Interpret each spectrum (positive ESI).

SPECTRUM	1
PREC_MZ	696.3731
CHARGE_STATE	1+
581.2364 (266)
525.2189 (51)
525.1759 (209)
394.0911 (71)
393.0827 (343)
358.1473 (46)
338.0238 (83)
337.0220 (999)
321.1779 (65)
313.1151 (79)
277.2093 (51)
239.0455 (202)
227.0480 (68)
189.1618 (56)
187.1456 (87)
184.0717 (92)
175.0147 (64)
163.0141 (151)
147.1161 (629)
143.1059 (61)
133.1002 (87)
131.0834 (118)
Small ions: 147.1161 C11H15+, 143.1059 C8H15O2+, 133.1002 C10H13+. No confident formula. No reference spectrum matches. Elutes at 607 s. CE 53.

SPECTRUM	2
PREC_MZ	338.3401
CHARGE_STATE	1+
338.3365 (107) <C22H44NO+ (precursor)>
321.3091 (122)
303.3026 (125) <C22H39+ (loss of H2O + NH3)>
296.3376 (71)
163.1466 (75) <C12H19+ (loss of C10H25NO)>
163.1244 (70)
153.1333 (83)
149.1301 (335)
142.1210 (175) <C8H16NO+ (loss of C14H28)>
139.1106 (259) <C9H15O+ (loss of C13H29N)>
135.1173 (144)
128.1052 (200)
124.1206 (70)
123.1164 (84) <C9H15+>
121.1009 (999) <C9H13+>
114.0903 (220) <C6H12NO+>
112.0832 (96)
111.1163 (380) <C8H15+>
111.0800 (418) <C7H11O+>
109.1011 (307) <C8H13+>
107.0869 (279)
100.0739 (285)
C22H44NO+; most likely C22H43NO as [M+H]+. No structure assigned. Class: Fatty Acyls. Confidence 0.91. Elutes at 609 s. CE 24.6.

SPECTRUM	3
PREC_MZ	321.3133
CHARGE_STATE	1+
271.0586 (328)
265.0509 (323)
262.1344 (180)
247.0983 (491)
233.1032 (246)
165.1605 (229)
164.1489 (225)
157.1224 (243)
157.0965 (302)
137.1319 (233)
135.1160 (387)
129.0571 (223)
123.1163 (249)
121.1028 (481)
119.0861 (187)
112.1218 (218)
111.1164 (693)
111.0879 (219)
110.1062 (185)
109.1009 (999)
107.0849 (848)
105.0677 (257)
Tentative composition C22H41O+. Elutes at 609 s. CE 23.

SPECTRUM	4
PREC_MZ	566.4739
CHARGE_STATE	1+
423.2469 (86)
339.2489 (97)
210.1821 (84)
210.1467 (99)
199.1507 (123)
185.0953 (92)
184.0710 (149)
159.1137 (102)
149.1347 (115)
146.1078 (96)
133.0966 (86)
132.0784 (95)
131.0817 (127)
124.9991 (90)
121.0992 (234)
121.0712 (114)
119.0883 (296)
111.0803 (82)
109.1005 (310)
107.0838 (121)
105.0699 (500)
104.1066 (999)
Small ions: 133.0966 C5H13N2O2+, 111.0803 C7H11O+, 109.1005 C8H13+, 105.0699 C8H9+, 104.1066 C5H14NO+. No confident formula. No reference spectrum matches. Elutes at 610 s. CE 43.

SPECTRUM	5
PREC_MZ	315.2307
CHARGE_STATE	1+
315.2289 (187) <C21H31O2+ (precursor)>
297.2191 (33)
279.2070 (52)
269.2245 (42) <C20H29+ (loss of CH2O2)>
189.1251 (38)
185.1346 (50)
171.1149 (37)
163.1128 (41)
147.1143 (39)
146.1046 (42)
133.0999 (56) <C10H13+ (loss of C11H18O2)>
123.0790 (124) <C8H11O+ (loss of C13H20O)>
119.0829 (58)
110.0680 (87)
109.1011 (94) <C8H13+>
109.0646 (999) <C7H9O+>
107.0836 (59)
Tentatively progesterone, CC(=O)C1CCC2C3CCC4=CC(=O)CCC4(C)C3CCC12C (C21H30O2, [M+H]+). Confidence 0.58. Elutes at 612 s. CE 23.
Possible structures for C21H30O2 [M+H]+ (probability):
progesterone, CC(=O)C1CCC2C3CCC4=CC(=O)CCC4(C)C3CCC12C, p=0.58
C=C1CCC(O)CC1=CC=C1CCCC2(C)C(C(C)=O)CCC12, p=0.08
CC(=O)C1CCC2C1CCC1(C)C2CCC2=CC(=O)CCC21C, p=0.07
CC(C)C12CCC3C(CCC4=CC(=O)CCC43C)C1CCC2=O, p=0.04
not listed, p=0.23

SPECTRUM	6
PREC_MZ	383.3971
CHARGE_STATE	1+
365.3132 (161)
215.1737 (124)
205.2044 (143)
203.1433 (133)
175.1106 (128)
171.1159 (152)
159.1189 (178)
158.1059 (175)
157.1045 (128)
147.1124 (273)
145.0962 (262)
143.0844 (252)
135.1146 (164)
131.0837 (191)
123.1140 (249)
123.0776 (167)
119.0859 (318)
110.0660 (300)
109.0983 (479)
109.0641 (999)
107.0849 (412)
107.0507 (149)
Small ions: 171.1159 C13H15+, 147.1124 C6H15N2O2+, 145.0962 C6H13N2O2+, 143.0844 C11H11+, 109.0641 C7H9O+, 107.0849 C8H11+. No confident formula. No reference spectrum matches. Elutes at 612 s. CE 28.

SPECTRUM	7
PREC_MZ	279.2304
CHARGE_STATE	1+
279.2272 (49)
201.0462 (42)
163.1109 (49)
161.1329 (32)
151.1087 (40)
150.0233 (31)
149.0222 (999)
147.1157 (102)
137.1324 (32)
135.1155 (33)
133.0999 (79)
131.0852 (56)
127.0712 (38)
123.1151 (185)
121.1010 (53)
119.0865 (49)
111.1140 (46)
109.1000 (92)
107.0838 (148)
Tentative composition C18H31O2+. Some main peaks are unassigned, so the spectrum may be mixed. Elutes at 613 s. CE 20.

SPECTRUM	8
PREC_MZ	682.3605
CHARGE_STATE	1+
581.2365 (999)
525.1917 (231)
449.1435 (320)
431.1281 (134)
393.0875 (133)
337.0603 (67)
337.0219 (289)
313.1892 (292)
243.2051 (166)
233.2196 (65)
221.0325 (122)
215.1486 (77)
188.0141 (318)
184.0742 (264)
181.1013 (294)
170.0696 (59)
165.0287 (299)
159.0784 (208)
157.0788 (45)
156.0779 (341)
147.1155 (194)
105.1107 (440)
Small ions: 170.0696 C10H8N3+, 147.1155 C11H15+. No confident formula. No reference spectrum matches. Elutes at 616 s. CE 52.

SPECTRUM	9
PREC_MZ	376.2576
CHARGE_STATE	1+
376.2566 (999) <C21H34N3O3+ (precursor)>
303.1901 (48)
302.1837 (657) <C17H24N3O2+ (loss of C4H10O)>
294.1833 (38) <C20H24NO+ (loss of CH10N2O2)>
293.1863 (212) <C19H23N3+•>
292.2013 (290)
275.1729 (164) <C16H23N2O2+ (loss of C5H11NO)>
219.1116 (83) <C12H15N2O2+ (loss of C9H19NO)>
218.1387 (39)
218.1266 (94) <C12H16N3O+ (loss of C9H18O2)>
211.0566 (46)
210.1316 (57)
209.1260 (299)
173.1319 (46) <C13H17+>
171.1157 (53) <C13H15+>
164.1068 (55) <C10H14NO+>
149.1348 (41)
137.0588 (41) <C8H9O2+>
126.0531 (81)
121.0986 (45)
119.0856 (53) <C9H11+>
109.1002 (65) <C8H13+>
C21H34N3O3+; most likely C21H33N3O3 as [M+H]+. No structure assigned. Confidence 0.89. Elutes at 616 s. CE 28.
Possible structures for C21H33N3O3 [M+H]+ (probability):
CC(C)(C)C(=O)Nc1cc(NC(=O)C(C)(C)C)cc(NC(=O)C(C)(C)C)c1, p=0.61
not listed, p=0.39

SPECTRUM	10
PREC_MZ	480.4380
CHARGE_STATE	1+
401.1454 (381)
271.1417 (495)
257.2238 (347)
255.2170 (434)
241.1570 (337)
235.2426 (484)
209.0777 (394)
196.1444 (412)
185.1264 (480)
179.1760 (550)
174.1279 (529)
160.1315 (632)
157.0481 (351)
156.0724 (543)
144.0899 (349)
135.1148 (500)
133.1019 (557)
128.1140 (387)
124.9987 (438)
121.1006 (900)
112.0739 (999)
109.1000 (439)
Small ions: 121.1006 C9H13+, 109.1000 C8H13+. No confident formula. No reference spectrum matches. Elutes at 617 s. CE 36.

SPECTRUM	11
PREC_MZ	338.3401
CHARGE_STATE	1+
321.3093 (233)
205.1933 (245)
198.1830 (163)
165.1597 (366)
163.1471 (400) <C12H19+ (loss of C10H25NO)>
149.1316 (579) <C11H17+ (loss of C11H27NO)>
147.1156 (217) <C11H15+ (loss of C11H29NO)>
142.1236 (245)
139.1102 (272) <C9H15O+ (loss of C13H29N)>
135.1174 (486)
128.1066 (487) <C7H14NO+>
125.0970 (170)
123.1157 (221) <C9H15+>
121.1001 (999) <C9H13+>
119.0856 (534) <C9H11+>
114.0915 (410) <C6H12NO+>
111.1173 (509)
111.0822 (260)
109.1008 (759) <C8H13+>
107.0839 (656)
105.0687 (210) <C8H9+>
100.0747 (944) <C5H10NO+>
Tentatively the lipid FA 22:1 amide (C22H43NO, [M+H]+). Confidence 0.51. Elutes at 618 s. CE 24.6.

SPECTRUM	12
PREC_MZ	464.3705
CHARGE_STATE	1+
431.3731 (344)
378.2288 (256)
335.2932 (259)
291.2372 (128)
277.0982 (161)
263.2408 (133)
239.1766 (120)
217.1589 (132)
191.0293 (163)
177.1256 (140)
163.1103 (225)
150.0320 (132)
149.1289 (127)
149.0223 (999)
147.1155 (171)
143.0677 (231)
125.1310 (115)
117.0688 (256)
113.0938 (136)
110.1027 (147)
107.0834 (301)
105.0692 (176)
Tentative composition C28H50NO4+. A better scan would help confirm this. Elutes at 619 s. CE 35.

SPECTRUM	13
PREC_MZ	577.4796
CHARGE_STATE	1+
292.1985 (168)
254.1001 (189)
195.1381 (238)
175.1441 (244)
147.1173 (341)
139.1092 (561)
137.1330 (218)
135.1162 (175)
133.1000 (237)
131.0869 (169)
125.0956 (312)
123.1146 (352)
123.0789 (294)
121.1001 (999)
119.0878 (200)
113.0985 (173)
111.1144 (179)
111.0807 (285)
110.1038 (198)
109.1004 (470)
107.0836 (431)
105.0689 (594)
Small ions: 135.1162 C10H15+, 133.1000 C10H13+, 125.0956 C8H13O+, 121.1001 C9H13+, 109.1004 C8H13+, 105.0689 C8H9+. No confident formula. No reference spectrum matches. Elutes at 619 s. CE 44.

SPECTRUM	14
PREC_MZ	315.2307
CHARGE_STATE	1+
315.2277 (99) <C21H31O2+ (precursor)>
297.2191 (37)
279.2071 (34)
255.2065 (45)
157.1009 (32)
151.1089 (34)
147.1158 (44) <C11H15+ (loss of C10H16O2)>
137.0947 (48) <C9H13O+ (loss of C12H18O)>
123.0793 (108) <C8H11O+ (loss of C13H20O)>
110.0679 (44)
109.0646 (999) <C7H9O+>
Tentatively progesterone, CC(=O)C1CCC2C3CCC4=CC(=O)CCC4(C)C3CCC12C (C21H30O2, [M+H]+). Confidence 0.58. Elutes at 621 s. CE 23.
Possible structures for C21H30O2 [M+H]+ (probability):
progesterone, CC(=O)C1CCC2C3CCC4=CC(=O)CCC4(C)C3CCC12C, p=0.58
C=C1CCC(O)CC1=CC=C1CCCC2(C)C(C(C)=O)CCC12, p=0.08
CC(=O)C1CCC2C1CCC1(C)C2CCC2=CC(=O)CCC21C, p=0.07
CC(C)C12CCC3C(CCC4=CC(=O)CCC43C)C1CCC2=O, p=0.04
not listed, p=0.23

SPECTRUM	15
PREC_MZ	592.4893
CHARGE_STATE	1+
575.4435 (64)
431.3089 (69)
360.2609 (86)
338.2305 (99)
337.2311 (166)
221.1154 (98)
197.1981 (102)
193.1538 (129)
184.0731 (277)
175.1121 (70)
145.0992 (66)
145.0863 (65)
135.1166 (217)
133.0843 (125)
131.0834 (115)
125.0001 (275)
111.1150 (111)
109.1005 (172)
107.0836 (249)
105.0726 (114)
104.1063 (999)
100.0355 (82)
Small ions: 135.1166 C10H15+, 109.1005 C8H13+, 104.1063 C5H14NO+. No confident formula. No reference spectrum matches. Elutes at 623 s. CE 45.

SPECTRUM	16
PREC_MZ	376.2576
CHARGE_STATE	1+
376.2573 (999) <C21H34N3O3+ (precursor)>
358.2479 (62) <C21H32N3O2+ (loss of H2O)>
322.2099 (55) <C17H28N3O3+ (loss of C4H6)>
303.1812 (74) <C18H25NO3+•>
302.1844 (495) <C17H24N3O2+ (loss of C4H10O)>
293.1847 (175) <C16H25N2O3+ (loss of C5H9N)>
292.2004 (395) <C16H26N3O2+ (loss of C5H8O)>
275.1726 (181) <C16H23N2O2+ (loss of C5H11NO)>
274.1895 (52) <C16H24N3O+ (loss of C5H10O2)>
218.1272 (131) <C12H16N3O+ (loss of C9H18O2)>
210.1311 (68)
209.1290 (347)
208.1426 (90) <C11H18N3O+ (loss of C10H16O2)>
205.0881 (86) <C15H11N+•>
177.1597 (66) <C8H21N2O2+ (loss of C13H13NO)>
137.0054 (59)
134.1024 (66)
130.0282 (51)
126.0521 (81)
125.0690 (137)
109.1020 (58)
109.0457 (132)
C21H34N3O3+; most likely C21H33N3O3 as [M+H]+. No structure assigned. Class: Benzene and substituted derivatives. Confidence 0.75. Elutes at 625 s. CE 28.
Possible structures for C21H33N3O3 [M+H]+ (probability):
CC(C)(C)C(=O)Nc1cc(NC(=O)C(C)(C)C)cc(NC(=O)C(C)(C)C)c1, p=0.47
CC(C)CC(=O)Nc1cc(NC(=O)C(C)(C)C)cc(NC(=O)C(C)(C)C)c1, p=0.03
not listed, p=0.50

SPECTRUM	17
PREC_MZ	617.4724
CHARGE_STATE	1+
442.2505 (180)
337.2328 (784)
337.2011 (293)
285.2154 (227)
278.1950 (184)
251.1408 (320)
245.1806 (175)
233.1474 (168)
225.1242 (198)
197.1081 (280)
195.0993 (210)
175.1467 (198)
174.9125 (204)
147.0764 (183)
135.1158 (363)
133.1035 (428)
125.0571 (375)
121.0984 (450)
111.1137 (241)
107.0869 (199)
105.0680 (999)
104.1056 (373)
Small ions: 135.1158 C10H15+. No confident formula. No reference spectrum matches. Elutes at 625 s. CE 47.

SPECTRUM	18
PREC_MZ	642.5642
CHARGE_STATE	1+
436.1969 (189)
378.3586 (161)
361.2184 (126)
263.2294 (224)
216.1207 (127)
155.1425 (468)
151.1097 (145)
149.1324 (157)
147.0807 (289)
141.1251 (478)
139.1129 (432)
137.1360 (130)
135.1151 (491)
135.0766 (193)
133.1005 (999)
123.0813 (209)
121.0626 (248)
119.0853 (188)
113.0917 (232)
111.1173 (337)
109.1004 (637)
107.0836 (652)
Tentative composition C38H76NO6+. A better scan would help confirm this. Elutes at 628 s. CE 49.

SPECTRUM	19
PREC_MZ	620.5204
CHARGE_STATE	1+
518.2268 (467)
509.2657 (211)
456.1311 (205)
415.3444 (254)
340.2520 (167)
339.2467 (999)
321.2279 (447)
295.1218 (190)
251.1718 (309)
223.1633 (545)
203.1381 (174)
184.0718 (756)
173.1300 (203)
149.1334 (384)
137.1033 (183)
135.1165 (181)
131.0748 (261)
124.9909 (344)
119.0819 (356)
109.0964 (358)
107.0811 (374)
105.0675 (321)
Small ions: 135.1165 C10H15+, 107.0811 C3H11N2O2+. No confident formula. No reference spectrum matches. Elutes at 628 s. CE 47.

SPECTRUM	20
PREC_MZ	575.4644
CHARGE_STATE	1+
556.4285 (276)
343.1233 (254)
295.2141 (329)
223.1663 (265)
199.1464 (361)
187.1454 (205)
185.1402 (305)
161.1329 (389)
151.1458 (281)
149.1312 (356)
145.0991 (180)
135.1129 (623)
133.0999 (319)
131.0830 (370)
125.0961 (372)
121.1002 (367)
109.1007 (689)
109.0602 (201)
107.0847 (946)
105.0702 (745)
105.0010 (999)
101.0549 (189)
Tentative composition C36H63O5+. Another ion of the same compound would help confirm this. Some main peaks are unassigned, so the spectrum may be mixed. Elutes at 628 s. CE 44.

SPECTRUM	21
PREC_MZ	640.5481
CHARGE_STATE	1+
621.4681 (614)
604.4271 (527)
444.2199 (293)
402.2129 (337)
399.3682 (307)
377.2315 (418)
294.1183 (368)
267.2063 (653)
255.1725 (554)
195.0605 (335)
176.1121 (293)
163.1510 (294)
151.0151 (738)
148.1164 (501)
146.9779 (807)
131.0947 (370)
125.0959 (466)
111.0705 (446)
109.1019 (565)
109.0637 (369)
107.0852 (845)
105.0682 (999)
Tentative composition C38H74NO6+. Another ion of the same compound would help confirm this. Some main peaks are unassigned, so the spectrum may be mixed. Elutes at 634 s. CE 49.

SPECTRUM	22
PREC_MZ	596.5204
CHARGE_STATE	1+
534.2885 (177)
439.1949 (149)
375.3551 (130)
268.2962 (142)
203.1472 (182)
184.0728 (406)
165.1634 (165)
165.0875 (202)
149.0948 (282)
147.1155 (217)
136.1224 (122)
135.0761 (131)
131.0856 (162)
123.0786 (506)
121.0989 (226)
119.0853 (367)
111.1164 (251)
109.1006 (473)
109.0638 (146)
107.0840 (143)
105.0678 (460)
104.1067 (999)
Small ions: 165.1634 C12H21+, 147.1155 C11H15+, 119.0853 C9H11+, 111.1164 C8H15+, 109.1006 C8H13+, 104.1067 C5H14NO+. No confident formula. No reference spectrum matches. Elutes at 635 s. CE 45.

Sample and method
Species: Homo sapiens
Instrument: Agilent 6550 QTOF
Material: follicular fluid
Clinical group: unexplained infertility
Method: RPLC positive mode
Run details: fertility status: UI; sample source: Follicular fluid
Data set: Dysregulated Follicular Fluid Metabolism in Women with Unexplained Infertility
